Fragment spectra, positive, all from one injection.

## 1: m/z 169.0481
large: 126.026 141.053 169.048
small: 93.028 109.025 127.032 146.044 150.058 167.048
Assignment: Likely formula C8H8O4 ([M+H]+, ion C8H9O4+). tR 2.2 min.

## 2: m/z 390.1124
large: 113.032 140.067 166.029 184.042 [C8H10NO2S+] 186.053 207.075 [C10H11N2O3+] 356.128
small: 166.079 180.068 [C6H14NO3S+] 208.073 269.012 310.152 [C18H20N3O2+] 317.184 341.058 [C17H13N2O4S+] 346.334 365.672 378.082 390.109 [C18H20N3O5S+ precursor]
Assignment: Tentatively cefprozil, CC=CC1=C(C(=O)O)N2C(=O)C(NC(=O)C(N)c3ccc(O)cc3)C2SC1 or a related isomer (C18H19N3O5S, [M+H]+). Class: Lactams. Confidence 0.58. tR 2.5 min.
Possible structures for C18H19N3O5S [M+H]+ (probability): cefprozil, CC=CC1=C(C(=O)O)N2C(=O)C(NC(=O)C(N)c3ccc(O)cc3)C2SC1: 58%; C=CCC1=C(C(=O)O)N2C(=O)C(NC(=O)C(N)c3ccc(O)cc3)C2SC1: 5%; CC=CC1=CSC2C(NC(=O)C(N)c3ccc(O)cc3)C(=O)N2C1C(=O)O: 3%; not listed: 34%

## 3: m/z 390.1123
large: 113.030 184.041 [C8H10NO2S+] 207.076 [C10H11N2O3+] 390.112 [C18H20N3O5S+ precursor]
small: 166.033 [C8H8NOS+] 186.040 188.072 [C8H14NO2S+] 189.060 195.050 277.966 283.119 299.752 317.746 344.101 [C17H18N3O3S+] 355.182 356.102 356.124 [C18H18N3O5+] 373.107
Assignment: [M+H]+ of C18H19N3O5S; probably cefprozil, CC=CC1=C(C(=O)O)N2C(=O)C(NC(=O)C(N)c3ccc(O)cc3)C2SC1 or a near isomer. Class: Lactams. Confidence 0.73. tR 2.6 min.
Possible structures for C18H19N3O5S [M+H]+ (probability): cefprozil, CC=CC1=C(C(=O)O)N2C(=O)C(NC(=O)C(N)c3ccc(O)cc3)C2SC1: 73%; CCC1OC(=O)C2=C1CSC(C1NC(=O)C(c3ccc(O)cc3)NC1=O)N2: 9%; not listed: 18%

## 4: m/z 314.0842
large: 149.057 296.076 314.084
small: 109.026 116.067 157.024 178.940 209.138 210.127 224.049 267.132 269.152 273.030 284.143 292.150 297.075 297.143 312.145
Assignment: Tentative formulas, best first: C17H16NO3S+, score 0.50. Assuming C17H16NO3S+: fragment formulas: 296.076 C17H14NO2S+, 149.057 C9H9O2+. tR 0.3 min.

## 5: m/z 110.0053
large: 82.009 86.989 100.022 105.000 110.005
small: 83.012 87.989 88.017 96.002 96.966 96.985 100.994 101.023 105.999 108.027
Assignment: Ion formula probably C5H4NS+. This ion alone may not settle the call. Some main peaks are unassigned, so the spectrum may be mixed. tR 0.2 min.

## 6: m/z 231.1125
large: 158.095 [C11H12N+] 159.097 188.068 [C11H10NO2+] 214.085 [C13H12NO2+] 231.112 [C13H15N2O2+ precursor]
small: 105.029 130.062 144.076 146.058 157.089 168.085 185.082 185.103 188.118 191.009 212.077 215.084 218.943
Assignment: Likely Tetrahydroharman-3-carboxylic acid, CC1NC(C(=O)O)Cc2c1[nH]c1ccccc21 (C13H14N2O2, [M+H]+). Class: Harmala alkaloids. A better scan would help confirm this. Confidence 0.80. tR 2.2 min.
Possible structures for C13H14N2O2 [M+H]+ (probability): Tetrahydroharman-3-carboxylic acid, CC1NC(C(=O)O)Cc2c1[nH]c1ccccc21: 80%; not listed: 20%

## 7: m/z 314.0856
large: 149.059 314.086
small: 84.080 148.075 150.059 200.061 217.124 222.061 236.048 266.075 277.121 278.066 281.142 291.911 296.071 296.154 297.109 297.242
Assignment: Tentative formulas, best first: C17H16NO3S+, score 0.18. tR 0.3 min.

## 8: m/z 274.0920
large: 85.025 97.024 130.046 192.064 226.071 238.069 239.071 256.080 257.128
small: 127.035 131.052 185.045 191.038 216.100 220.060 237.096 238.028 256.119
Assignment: Neutral losses: H2O to 256.080, 2 H2O to 238.069. tR 0.3 min.

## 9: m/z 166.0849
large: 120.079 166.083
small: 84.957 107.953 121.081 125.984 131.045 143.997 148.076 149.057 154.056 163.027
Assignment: Tentative formulas, best first: C9H12NO2+, score 0.84. The first would be C9H11NO2 as [M+H]+. Assuming C9H12NO2+: assigned ions: 149.057 C9H9O2+, 148.076 C9H10NO+, 120.079 C8H10N+. Neutral losses: CH2O2 to 120.079. tR 0.6 min.

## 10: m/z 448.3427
large: 430.331 [C27H44NO3+] 431.332 448.344 [C27H46NO4+ precursor]
small: 128.060 193.082 249.044 255.215 267.062 291.162 331.209 345.128 354.300 377.052 393.206 416.690 425.229 428.316 432.337
Assignment: Ion formula C27H46NO4+; adduct and structure open. A better scan would help confirm this. Confidence 0.97. tR 3.0 min.

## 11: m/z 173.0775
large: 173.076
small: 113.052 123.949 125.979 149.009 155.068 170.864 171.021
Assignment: Ion formula probably C6H14NaO4+. This ion alone may not settle the call. tR 0.5 min.

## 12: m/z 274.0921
large: 130.048 [C5H8NO3+] 226.072 [C10H12NO5+] 238.070 [C11H12NO5+] 239.071 256.083 [C11H14NO6+] 274.094 [C11H16NO7+ precursor]
small: 97.025 126.049 127.037 [C6H7O3+] 131.051 142.048 [C6H8NO3+] 164.073 172.056 184.054 192.065 [C10H10NO3+] 210.067 224.985 257.087
Assignment: Ion formula probably C11H16NO7+. Confidence 0.72. tR 0.3 min.

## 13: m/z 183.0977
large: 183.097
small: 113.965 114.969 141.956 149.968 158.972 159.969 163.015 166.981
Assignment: Likely inorganic or metal-containing ion. Confidence 0.80. tR 1.5 min.

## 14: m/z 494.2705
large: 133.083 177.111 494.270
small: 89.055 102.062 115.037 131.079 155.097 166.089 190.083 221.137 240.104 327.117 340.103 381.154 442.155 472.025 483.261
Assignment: Ion formula probably C26H40NO8+. This ion alone may not settle the call. tR 2.9 min.

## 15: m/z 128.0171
large: 110.005 [C5H4NS+] 128.016 [C5H6NOS+ precursor]
small: 82.007 86.953 86.988 [C3H3OS+] 88.949 99.031 99.039 100.013 104.999 109.947 110.055 111.006 123.009 125.043
Assignment: Tentatively Pyrithione, On1ccccc1=S (C5H5NOS, [M+H]+). Class: Pyridines and derivatives. A better scan would help confirm this. Confidence 0.62. tR 0.2 min.
Possible structures for C5H5NOS [M+H]+ (probability): Pyrithione, On1ccccc1=S: 62%; not listed: 38%

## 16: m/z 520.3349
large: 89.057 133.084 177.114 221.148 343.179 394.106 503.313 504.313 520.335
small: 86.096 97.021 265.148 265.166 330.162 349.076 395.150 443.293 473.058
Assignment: Ion formula probably C22H50NO12+. A better scan would help confirm this. tR 2.5 min.

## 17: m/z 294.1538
large: 230.136 [C11H20NO4+] 231.141 276.142 [C12H22NO6+]
small: 86.094 95.925 127.037 [C6H7O3+] 132.099 139.047 153.108 205.041 219.037 248.145 251.146 [C11H23O6+] 258.128 260.095 271.150 277.145 294.153 [C12H24NO7+ precursor]
Assignment: Likely formula C12H23NO7 ([M+H]+, ion C12H24NO7+). Confidence 0.80. tR 0.4 min.

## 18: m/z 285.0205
large: 156.010 [C6H6NO2S+] 285.020 [C10H10ClN4O2S+ precursor]
small: 81.053 92.047 [C6H6N+] 108.041 123.040 132.011 139.106 153.083 157.015 158.008 195.120 210.096 220.049 241.080 265.140 268.193 283.146
Assignment: Likely Sulfachloropyridazine, Nc1ccc(S(=O)(=O)Nc2ccc(Cl)nn2)cc1 (C10H9ClN4O2S, [M+H]+). Class: Benzene and substituted derivatives. Confidence 0.88. tR 2.6 min.
Possible structures for C10H9ClN4O2S [M+H]+ (probability): Sulfachloropyridazine, Nc1ccc(S(=O)(=O)Nc2ccc(Cl)nn2)cc1: 88%; Sulfaclozine, Nc1ccc(S(=O)(=O)Nc2cncc(Cl)n2)cc1: 4%; not listed: 8%

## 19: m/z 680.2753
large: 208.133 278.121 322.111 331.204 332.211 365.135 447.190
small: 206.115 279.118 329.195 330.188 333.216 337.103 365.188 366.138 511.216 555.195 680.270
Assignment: Tentative formulas, best first: C29H46NO17+, score 0.19. tR 3.1 min.

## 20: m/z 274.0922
large: 97.025 130.047 142.048 [C6H8NO3+] 226.070 [C10H12NO5+] 238.070 [C11H12NO5+] 256.082 [C11H14NO6+]
small: 127.031 131.049 164.067 183.049 [C5H11O7+] 192.062 210.080 227.006 228.080 244.163 257.085 257.119 272.117
Assignment: Ion formula probably C11H16NO7+. Confidence 0.72. tR 0.2 min.

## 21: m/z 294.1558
large: 212.129 [C11H18NO3+] 230.136 [C11H20NO4+] 258.134 [C12H20NO5+] 276.145 [C12H22NO6+] 277.145
small: 138.967 147.004 169.070 [C5H13O6+] 191.062 192.036 210.109 227.057 230.166 238.051 249.125 276.062 285.106 294.152 [C12H24NO7+ precursor]
Assignment: Likely formula C12H23NO7 ([M+H]+, ion C12H24NO7+). Confidence 0.70. tR 0.4 min.

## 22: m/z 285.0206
large: 156.010 [C6H6NO2S+] 285.021 [C10H10ClN4O2S+ precursor]
small: 104.049 108.042 123.037 157.011 164.027 221.155 222.989 225.116 226.120 229.147 242.091 264.070 265.139 283.117 283.153 283.216
Assignment: Tentatively Sulfachloropyridazine, Nc1ccc(S(=O)(=O)Nc2ccc(Cl)nn2)cc1 (C10H9ClN4O2S, [M+H]+). Class: Benzene and substituted derivatives. Confidence 0.58. tR 2.6 min.
Possible structures for C10H9ClN4O2S [M+H]+ (probability): Sulfachloropyridazine, Nc1ccc(S(=O)(=O)Nc2ccc(Cl)nn2)cc1: 58%; Sulfaclozine, Nc1ccc(S(=O)(=O)Nc2cncc(Cl)n2)cc1: 35%; sulfachlorpyrazine, Nc1ccc(S(=O)(=O)Nc2cnc(Cl)cn2)cc1: 3%; not listed: 4%

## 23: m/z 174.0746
large: 128.068 [C6H10NO2+] 174.074 [C7H12NO4+ precursor]
small: 97.020 105.937 113.954 116.065 123.951 129.068 158.994 167.021
Assignment: Likely formula C7H11NO4 ([M+H]+, ion C7H12NO4+). A better scan would help confirm this. Confidence 0.81. tR 0.3 min.

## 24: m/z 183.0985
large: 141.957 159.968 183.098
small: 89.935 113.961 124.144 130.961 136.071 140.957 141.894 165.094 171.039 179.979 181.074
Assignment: Likely inorganic or metal-containing ion. Confidence 0.80. tR 1.4 min.

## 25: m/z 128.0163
large: 84.956 110.007 [C5H4NS+] 128.016 [C5H6NOS+ precursor]
small: 83.057 86.991 [C3H3OS+] 99.022 100.022 [C4H6NS+] 101.024 104.970 108.014 111.012 118.027 119.028
Assignment: Likely formula C5H5NOS ([M+H]+, ion C5H6NOS+). Confidence 0.71. tR 0.2 min.
Possible structures for C5H5NOS [M+H]+ (probability): Pyrithione, On1ccccc1=S: 34%; pyridine-2-thiol N-oxide, [O-][n+]1ccccc1S: 4%; not listed: 62%

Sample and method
Source: Homo sapiens
Acquired on: maXis
Study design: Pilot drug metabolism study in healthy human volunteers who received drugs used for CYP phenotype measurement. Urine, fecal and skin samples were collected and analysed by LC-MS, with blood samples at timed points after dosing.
Run details: material: feces; clinical group: healthy
Dataset: DrugMetabolism
